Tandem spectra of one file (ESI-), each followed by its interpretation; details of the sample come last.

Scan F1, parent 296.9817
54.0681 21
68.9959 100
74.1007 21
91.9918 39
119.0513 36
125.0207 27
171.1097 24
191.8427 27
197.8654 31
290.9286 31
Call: Ion formula probably C5H4F6NaO6-. Another ion of the same compound would help confirm this. Much of the strong signal is not assigned to this ion. Eluted at 30.6 min. Energy setting: 53.

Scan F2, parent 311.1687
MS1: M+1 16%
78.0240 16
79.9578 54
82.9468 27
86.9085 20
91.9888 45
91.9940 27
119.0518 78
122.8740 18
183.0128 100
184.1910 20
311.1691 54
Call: The ion is C17H27O3S-. A better scan would help confirm this. Eluted at 30.6 min. Energy setting: 53.

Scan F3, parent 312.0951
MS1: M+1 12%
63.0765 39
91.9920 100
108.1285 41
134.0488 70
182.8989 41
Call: Ion formula probably C11H14N5O6-. A better scan would help confirm this. Much of the strong signal is not assigned to this ion. Eluted at 30.6 min. Energy setting: 53.

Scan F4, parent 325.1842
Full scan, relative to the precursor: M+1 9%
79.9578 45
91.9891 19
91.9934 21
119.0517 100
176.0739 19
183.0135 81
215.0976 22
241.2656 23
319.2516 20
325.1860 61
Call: Ion formula probably C18H29O3S-. A better scan would help confirm this. Eluted at 30.7 min. Energy setting: 53.

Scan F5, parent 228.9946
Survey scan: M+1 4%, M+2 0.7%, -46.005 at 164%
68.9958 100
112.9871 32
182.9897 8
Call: Ion formula probably C4H3F6O4-. Eluted at 30.7 min. Energy setting: 53.
Peak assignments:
  68.9958 = CF3-
  182.9897 = C3HF6O2- (loss of CH2O2)

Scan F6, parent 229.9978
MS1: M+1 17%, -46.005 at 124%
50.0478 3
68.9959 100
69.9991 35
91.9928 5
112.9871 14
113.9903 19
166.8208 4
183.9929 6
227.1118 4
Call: Ion formula probably C4H3F6O4-. What was isolated is the M+1 isotope of that ion. Eluted at 30.7 min. Energy setting: 53.

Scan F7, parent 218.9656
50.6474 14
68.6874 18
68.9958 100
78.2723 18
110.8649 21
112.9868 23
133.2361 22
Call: Ion formula probably C3H2ClF6O2-. A better scan would help confirm this. Eluted at 30.7 min. Energy setting: 53.

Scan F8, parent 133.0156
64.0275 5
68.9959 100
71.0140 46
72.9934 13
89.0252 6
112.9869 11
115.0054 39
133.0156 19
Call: Ion formula probably C5HN4O-. A better scan would help confirm this. The spectrum may be mixed. Eluted at 30.9 min. Energy setting: 53.

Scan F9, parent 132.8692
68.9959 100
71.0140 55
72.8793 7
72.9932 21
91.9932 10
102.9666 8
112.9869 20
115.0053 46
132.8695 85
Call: Unknown. The spectrum may be mixed. Eluted at 30.9 min. Energy setting: 53.

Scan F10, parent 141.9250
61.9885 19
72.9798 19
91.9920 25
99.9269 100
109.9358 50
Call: Reads as inorganic or metal-containing ion. A better scan would help confirm this. Eluted at 30.9 min. Energy setting: 53.

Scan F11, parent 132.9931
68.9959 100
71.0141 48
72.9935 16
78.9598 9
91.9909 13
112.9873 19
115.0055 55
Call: Low-mass fragments fit 71.0141 C3H3O2-. The spectrum may be mixed. Eluted at 31.0 min. Energy setting: 53.

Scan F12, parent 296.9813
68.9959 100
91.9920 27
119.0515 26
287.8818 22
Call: Ion formula probably C5H4F6NaO6-. Another ion of the same compound would help confirm this. Eluted at 31.0 min. Energy setting: 53.

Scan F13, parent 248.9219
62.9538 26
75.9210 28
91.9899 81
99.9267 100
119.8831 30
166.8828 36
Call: Reads as inorganic or metal-containing ion. Eluted at 31.1 min. Energy setting: 53.

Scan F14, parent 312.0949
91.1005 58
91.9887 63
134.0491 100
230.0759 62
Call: Tentatively Adenosine, Nc1ncnc2c1ncn2C1OC(CO)C(O)C1O or a related isomer (C10H13N5O4, [M+HCOO]-). Much of the strong signal is not assigned to this ion. Eluted at 31.1 min. Energy setting: 53.

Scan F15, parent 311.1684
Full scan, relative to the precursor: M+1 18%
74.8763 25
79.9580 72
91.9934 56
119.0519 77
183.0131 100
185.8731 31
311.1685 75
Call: [M-H]- of C17H28O3S; probably C11-LAS, CCCCCCC(CCCC)c1ccc(S(=O)(=O)O)cc1 or a near isomer. Class: Benzene and substituted derivatives. Eluted at 31.1 min. Energy setting: 53.
Chance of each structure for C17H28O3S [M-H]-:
  4-undecan-3-ylbenzenesulfonic acid, CCCCCCCCC(CC)c1ccc(S(=O)(=O)O)cc1, p=10%
  C11-LAS, CCCCCCC(CCCC)c1ccc(S(=O)(=O)O)cc1, p=7%
  4-undecan-6-ylbenzenesulfonic acid, CCCCCC(CCCCC)c1ccc(S(=O)(=O)O)cc1, p=5%
  4-undecan-2-ylbenzenesulfonic acid, CCCCCCCCCC(C)c1ccc(S(=O)(=O)O)cc1, p=4%
  something else, p=74%
Peak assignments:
  183.0131 = C8H7O3S-
  311.1685 = C17H27O3S- (precursor)

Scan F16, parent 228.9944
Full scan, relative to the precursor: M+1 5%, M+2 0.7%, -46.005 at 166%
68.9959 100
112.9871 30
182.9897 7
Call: Ion formula probably C4H3F6O4-. Eluted at 31.1 min. Energy setting: 53.
Peak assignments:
  68.9959 = CF3-
  182.9897 = C3HF6O2- (loss of CH2O2)

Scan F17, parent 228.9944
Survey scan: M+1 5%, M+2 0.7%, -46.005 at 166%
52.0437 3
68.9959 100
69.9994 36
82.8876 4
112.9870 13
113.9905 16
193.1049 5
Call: The ion is C4H3F6O4-. Class: Organooxygen compounds. A better scan would help confirm this. Eluted at 31.1 min. Energy setting: 53.
Peak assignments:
  68.9959 = CF3-

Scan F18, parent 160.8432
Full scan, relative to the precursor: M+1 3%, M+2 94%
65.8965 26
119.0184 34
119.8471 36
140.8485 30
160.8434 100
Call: Reads as inorganic or metal-containing ion. Eluted at 31.1 min. Energy setting: 53.

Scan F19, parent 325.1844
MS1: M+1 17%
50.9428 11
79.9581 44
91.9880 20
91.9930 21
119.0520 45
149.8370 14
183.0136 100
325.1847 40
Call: The ion is C18H29O3S-. A better scan would help confirm this. Eluted at 31.1 min. Energy setting: 53.

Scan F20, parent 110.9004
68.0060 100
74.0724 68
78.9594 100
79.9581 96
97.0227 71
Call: Reads as inorganic or metal-containing ion. A better scan would help confirm this. The spectrum may be mixed. Eluted at 31.1 min. Energy setting: 53.

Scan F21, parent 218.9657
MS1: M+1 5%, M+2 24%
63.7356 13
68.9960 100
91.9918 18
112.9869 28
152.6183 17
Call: Tentatively 1,1,1,3,3,3-hexafluoropropane-2,2-diol, OC(O)(C(F)(F)F)C(F)(F)F or a related isomer (C3H2F6O2, [M+Cl]-). Eluted at 31.2 min. Energy setting: 53.
Chance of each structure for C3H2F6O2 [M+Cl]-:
  1,1,1,3,3,3-hexafluoropropane-2,2-diol, OC(O)(C(F)(F)F)C(F)(F)F, p=48%
  something else, p=52%
Peak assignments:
  68.9960 = CF3-

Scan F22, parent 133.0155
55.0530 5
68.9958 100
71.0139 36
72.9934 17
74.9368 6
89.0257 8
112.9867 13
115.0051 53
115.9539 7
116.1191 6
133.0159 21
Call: Ion formula probably C5HN4O-. A better scan would help confirm this. The spectrum may be mixed. Eluted at 31.3 min. Energy setting: 53.

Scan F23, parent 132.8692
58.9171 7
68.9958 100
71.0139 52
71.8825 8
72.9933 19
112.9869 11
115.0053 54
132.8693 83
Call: Unassigned. The spectrum may be mixed. Eluted at 31.3 min. Energy setting: 53.

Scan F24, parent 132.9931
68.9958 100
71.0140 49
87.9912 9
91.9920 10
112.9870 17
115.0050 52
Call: Low-mass fragments fit 71.0140 C3H3O2-. The spectrum may be mixed. Eluted at 31.4 min. Energy setting: 53.

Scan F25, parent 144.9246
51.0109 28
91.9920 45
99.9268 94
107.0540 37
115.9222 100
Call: Reads as inorganic or metal-containing ion. A better scan would help confirm this. The spectrum may be mixed. Eluted at 31.4 min. Energy setting: 53.

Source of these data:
MS platform: Thermo Q Exactive Orbitrap
Sample: run type: pooled QC; chromatography: HILIC; Merck SeQuant ZIC-HILIC (150 x 2.1 mm, 5 µm); treatment group: Quality Control; material: Duodenum
Project: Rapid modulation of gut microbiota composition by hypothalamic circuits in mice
